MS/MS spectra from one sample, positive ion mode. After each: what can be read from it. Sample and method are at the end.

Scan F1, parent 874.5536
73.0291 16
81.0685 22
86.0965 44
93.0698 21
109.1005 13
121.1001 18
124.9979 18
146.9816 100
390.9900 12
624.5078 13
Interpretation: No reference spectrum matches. No confident formula. By mass alone: 93.0698 C7H9+, 86.0965 C5H12N+. RT = 25.7 min

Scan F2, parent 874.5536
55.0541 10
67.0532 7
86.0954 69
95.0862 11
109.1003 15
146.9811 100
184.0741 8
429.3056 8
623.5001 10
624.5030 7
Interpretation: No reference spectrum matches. No confident formula. By mass alone: 55.0541 C4H7+. RT = 25.5 min

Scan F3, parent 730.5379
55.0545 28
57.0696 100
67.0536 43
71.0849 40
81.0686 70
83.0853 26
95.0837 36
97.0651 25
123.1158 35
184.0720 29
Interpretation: Likely formula C40H76NO8P ([M+H]+, ion C40H77NO8P+). Class: Glycerophospholipids. Estimated probability 0.96. RT = 25.5 min.
Peak assignments: m/z 55.0545 C4H7+; m/z 57.0696 C4H9+; m/z 67.0536 C5H7+; m/z 71.0849 C5H11+; m/z 83.0853 C6H11+; m/z 97.0651 C6H9O+

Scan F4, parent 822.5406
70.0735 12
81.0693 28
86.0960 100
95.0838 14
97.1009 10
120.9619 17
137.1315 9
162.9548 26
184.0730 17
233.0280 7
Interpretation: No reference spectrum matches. No confident formula. By mass alone: 97.1009 C7H13+, 86.0960 C5H12N+. RT = 25.5 min

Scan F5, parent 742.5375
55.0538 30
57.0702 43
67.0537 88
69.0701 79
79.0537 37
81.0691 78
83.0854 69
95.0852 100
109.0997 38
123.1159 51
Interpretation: Probably PE 36:3, C41H76NO8P, as [M+H]+. This scan alone may not settle the call. Estimated probability 0.79. RT = 25.4 min.
Peak assignments: m/z 55.0538 C4H7+; m/z 57.0702 C4H9+; m/z 67.0537 C5H7+; m/z 69.0701 C5H9+; m/z 79.0537 C6H7+; m/z 81.0691 C6H9+; m/z 83.0854 C6H11+; m/z 95.0852 C7H11+; m/z 123.1159 C9H15+

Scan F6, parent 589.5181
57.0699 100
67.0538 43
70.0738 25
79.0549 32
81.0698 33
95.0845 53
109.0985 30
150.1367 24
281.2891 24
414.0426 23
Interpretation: Ion formula C38H69O4+; adduct and structure open. This scan alone may not settle the call. RT = 25.6 min

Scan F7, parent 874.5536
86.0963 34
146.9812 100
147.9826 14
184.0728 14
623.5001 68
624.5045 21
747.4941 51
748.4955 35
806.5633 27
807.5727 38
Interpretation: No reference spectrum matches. No confident formula. By mass alone: 86.0963 C5H12N+. RT = 25.5 min

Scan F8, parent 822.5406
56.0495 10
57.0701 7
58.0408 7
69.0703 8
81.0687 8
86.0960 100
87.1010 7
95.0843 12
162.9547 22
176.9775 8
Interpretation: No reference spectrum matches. No confident formula. By mass alone: 86.0960 C5H12N+, 69.0703 C5H9+, 57.0701 C4H9+, 56.0495 C3H6N+. RT = 25.7 min

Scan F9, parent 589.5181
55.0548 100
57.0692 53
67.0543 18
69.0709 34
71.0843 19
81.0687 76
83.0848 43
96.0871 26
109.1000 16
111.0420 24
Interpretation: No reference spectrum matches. No confident formula. By mass alone: 67.0543 C5H7+, 55.0548 C4H7+. RT = 25.6 min

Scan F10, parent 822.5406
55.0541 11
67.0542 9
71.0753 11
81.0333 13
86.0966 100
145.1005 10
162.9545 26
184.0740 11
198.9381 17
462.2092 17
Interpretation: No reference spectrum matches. No confident formula. By mass alone: 86.0966 C5H12N+, 81.0333 C5H5O+, 67.0542 C5H7+, 55.0541 C4H7+. RT = 25.6 min

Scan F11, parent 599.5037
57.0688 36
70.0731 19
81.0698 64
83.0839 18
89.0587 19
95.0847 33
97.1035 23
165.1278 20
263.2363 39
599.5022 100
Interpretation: Ion formula C39H67O4+; adduct and structure open. RT = 25.7 min

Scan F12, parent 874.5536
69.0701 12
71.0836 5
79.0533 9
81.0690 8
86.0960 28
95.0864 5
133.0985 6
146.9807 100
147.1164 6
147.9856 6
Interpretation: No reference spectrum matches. No confident formula. By mass alone: 147.1164 C11H15+, 86.0960 C5H12N+, 69.0701 C5H9+. RT = 25.4 min

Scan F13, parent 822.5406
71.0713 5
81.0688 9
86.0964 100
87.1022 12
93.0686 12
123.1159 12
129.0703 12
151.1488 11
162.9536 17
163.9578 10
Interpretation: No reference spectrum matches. No confident formula. By mass alone: 129.0703 C10H9+, 86.0964 C5H12N+. Often a marker: 86.0964 (leucine or isoleucine immonium); isomers are possible. RT = 25.6 min

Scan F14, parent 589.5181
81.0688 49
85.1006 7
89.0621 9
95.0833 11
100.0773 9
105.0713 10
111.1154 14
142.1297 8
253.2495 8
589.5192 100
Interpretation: Best ion formula, uncertain: C38H69O4+. This scan alone may not settle the call. RT = 25.6 min

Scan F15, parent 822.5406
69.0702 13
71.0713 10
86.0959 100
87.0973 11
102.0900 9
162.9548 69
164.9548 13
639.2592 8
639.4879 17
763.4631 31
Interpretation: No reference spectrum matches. No confident formula. By mass alone: 86.0959 C5H12N+, 69.0702 C5H9+. RT = 25.4 min

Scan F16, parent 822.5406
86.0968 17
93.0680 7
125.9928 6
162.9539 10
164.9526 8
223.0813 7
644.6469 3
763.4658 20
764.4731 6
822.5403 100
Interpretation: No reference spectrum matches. No confident formula. Neutral losses: C3H9N to 763.4658. By mass alone: 86.0968 C5H12N+. Often a marker: 86.0968 (leucine or isoleucine immonium); isomers are possible. RT = 25.5 min

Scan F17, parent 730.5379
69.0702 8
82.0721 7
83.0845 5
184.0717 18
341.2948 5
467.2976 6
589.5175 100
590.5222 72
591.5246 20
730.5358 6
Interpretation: Ion formula C40H77NO8P+; adduct and structure open. This scan alone may not settle the call. RT = 25.5 min

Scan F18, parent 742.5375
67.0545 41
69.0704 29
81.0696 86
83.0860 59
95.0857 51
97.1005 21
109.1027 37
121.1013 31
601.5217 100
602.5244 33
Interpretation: Ion formula C41H77NO8P+; adduct and structure open. Class: Glycerophospholipids. Estimated probability 1.00. RT = 25.7 min.
Peak assignments: m/z 67.0545 C5H7+; m/z 69.0704 C5H9+; m/z 81.0696 C6H9+; m/z 83.0860 C6H11+; m/z 95.0857 C7H11+; m/z 97.1005 C7H13+; m/z 121.1013 C9H13+

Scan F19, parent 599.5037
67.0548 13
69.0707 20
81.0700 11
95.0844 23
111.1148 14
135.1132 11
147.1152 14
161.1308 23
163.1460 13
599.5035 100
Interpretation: Best ion formula, uncertain: C39H67O4+. RT = 25.6 min

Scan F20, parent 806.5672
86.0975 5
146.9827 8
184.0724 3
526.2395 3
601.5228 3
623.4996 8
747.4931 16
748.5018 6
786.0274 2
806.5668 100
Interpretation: Probably PC 36:3, C44H82NO8P, as [M+Na]+. Estimated probability 0.77. RT = 25.9 min.
Peak assignments: m/z 146.9827 C2H5NaO4P+; m/z 601.5228 C42H67NO+•; m/z 747.4931 C41H73NaO8P+ loss of C3H9N; m/z 748.5018 C41H74NaO8P+•; m/z 806.5668 C44H82NNaO8P+ precursor

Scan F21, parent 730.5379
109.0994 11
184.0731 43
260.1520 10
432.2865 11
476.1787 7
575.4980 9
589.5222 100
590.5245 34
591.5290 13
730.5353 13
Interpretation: Ion formula C40H77NO8P+; adduct and structure open. This scan alone may not settle the call. RT = 25.7 min

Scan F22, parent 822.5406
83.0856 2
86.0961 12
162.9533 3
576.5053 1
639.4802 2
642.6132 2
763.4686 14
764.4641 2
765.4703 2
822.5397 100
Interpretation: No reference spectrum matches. No confident formula. By mass alone: 86.0961 C5H12N+, 83.0856 C6H11+. Often a marker: 86.0961 (leucine or isoleucine immonium); isomers are possible. RT = 25.5 min

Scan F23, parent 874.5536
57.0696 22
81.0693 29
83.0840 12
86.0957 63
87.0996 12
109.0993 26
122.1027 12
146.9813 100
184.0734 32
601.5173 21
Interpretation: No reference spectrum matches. No confident formula. By mass alone: 57.0696 C4H9+. RT = 25.6 min

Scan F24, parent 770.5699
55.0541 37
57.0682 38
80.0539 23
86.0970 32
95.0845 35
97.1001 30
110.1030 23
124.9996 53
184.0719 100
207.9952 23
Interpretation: Ion formula C43H81NO8P+; adduct and structure open. RT = 25.7 min

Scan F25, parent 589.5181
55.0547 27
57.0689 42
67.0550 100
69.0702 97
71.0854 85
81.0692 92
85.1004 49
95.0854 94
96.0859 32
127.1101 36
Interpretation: Likely formula C38H70O5 ([M+H-H2O]+, ion C38H69O4+). Class: Glycerolipids. Estimated probability 0.83. RT = 25.5 min.
Peak assignments: m/z 55.0547 C4H7+; m/z 67.0550 C5H7+; m/z 69.0702 C5H9+; m/z 71.0854 C5H11+; m/z 81.0692 C6H9+; m/z 85.1004 C6H13+; m/z 95.0854 C7H11+

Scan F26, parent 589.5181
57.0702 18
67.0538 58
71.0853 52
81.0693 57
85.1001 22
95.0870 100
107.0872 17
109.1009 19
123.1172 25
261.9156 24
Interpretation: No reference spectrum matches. No confident formula. By mass alone: 123.1172 C9H15+, 109.1009 C8H13+, 81.0693 C6H9+, 71.0853 C5H11+, 67.0538 C5H7+, 57.0702 C4H9+. RT = 25.8 min

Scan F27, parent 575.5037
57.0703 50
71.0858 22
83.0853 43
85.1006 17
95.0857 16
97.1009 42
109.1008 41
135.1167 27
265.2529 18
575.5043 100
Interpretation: Likely formula C37H68O5 ([M+H-H2O]+, ion C37H67O4+). Class: Glycerolipids. Estimated probability 0.89. RT = 25.7 min.
Peak assignments: m/z 57.0703 C4H9+; m/z 71.0858 C5H11+; m/z 83.0853 C6H11+; m/z 85.1006 C6H13+; m/z 95.0857 C7H11+; m/z 97.1009 C7H13+; m/z 109.1008 C8H13+; m/z 135.1167 C10H15+; m/z 265.2529 C18H33O+; m/z 575.5043 C37H67O4+ precursor

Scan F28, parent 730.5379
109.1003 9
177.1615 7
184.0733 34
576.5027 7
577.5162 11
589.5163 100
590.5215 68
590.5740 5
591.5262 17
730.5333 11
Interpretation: Ion formula C40H77NO8P+; adduct and structure open. RT = 25.6 min

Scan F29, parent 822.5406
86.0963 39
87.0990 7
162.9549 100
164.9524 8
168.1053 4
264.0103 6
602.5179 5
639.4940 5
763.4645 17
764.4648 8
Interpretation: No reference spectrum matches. No confident formula. Neutral losses: C3H9N to 763.4645. By mass alone: 86.0963 C5H12N+. Often a marker: 86.0963 (leucine or isoleucine immonium); isomers are possible. RT = 25.7 min

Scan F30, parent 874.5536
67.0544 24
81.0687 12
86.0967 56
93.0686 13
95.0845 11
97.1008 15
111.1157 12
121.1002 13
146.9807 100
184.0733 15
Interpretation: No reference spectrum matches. No confident formula. By mass alone: 97.1008 C7H13+, 86.0967 C5H12N+, 67.0544 C5H7+. RT = 25.5 min

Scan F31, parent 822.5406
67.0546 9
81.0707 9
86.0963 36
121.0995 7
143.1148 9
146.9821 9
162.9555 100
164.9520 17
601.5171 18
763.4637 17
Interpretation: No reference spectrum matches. No confident formula. By mass alone: 86.0963 C5H12N+, 67.0546 C5H7+. RT = 25.5 min

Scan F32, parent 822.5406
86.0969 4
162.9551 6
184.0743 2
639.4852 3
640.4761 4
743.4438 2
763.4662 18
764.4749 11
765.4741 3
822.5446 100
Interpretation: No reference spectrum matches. No confident formula. Neutral losses: C3H9N to 763.4662. By mass alone: 86.0969 C5H12N+. RT = 25.6 min

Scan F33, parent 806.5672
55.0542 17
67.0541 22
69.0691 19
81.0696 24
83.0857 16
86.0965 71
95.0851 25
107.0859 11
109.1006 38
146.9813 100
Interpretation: Likely formula C44H82NO8P ([M+Na]+, ion C44H82NNaO8P+). Class: Glycerophospholipids. Estimated probability 0.75. RT = 25.8 min.
Peak assignments: m/z 55.0542 C4H7+; m/z 67.0541 C5H7+; m/z 69.0691 C5H9+; m/z 81.0696 C6H9+; m/z 83.0857 C6H11+; m/z 86.0965 C5H12N+; m/z 95.0851 C7H11+; m/z 107.0859 C8H11+; m/z 109.1006 C8H13+; m/z 146.9813 C2H5NaO4P+

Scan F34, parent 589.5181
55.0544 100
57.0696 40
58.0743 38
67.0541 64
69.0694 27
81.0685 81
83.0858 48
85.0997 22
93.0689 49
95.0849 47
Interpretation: Likely formula C38H70O5 ([M+H-H2O]+, ion C38H69O4+). This scan alone may not settle the call. Estimated probability 0.82. RT = 25.5 min.
Peak assignments: m/z 55.0544 C4H7+; m/z 57.0696 C4H9+; m/z 67.0541 C5H7+; m/z 69.0694 C5H9+; m/z 83.0858 C6H11+; m/z 93.0689 C7H9+; m/z 95.0849 C7H11+

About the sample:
Organism: Tolypocladium inflatum
MS platform: 6545 Q-TOF LC/MS
Preparation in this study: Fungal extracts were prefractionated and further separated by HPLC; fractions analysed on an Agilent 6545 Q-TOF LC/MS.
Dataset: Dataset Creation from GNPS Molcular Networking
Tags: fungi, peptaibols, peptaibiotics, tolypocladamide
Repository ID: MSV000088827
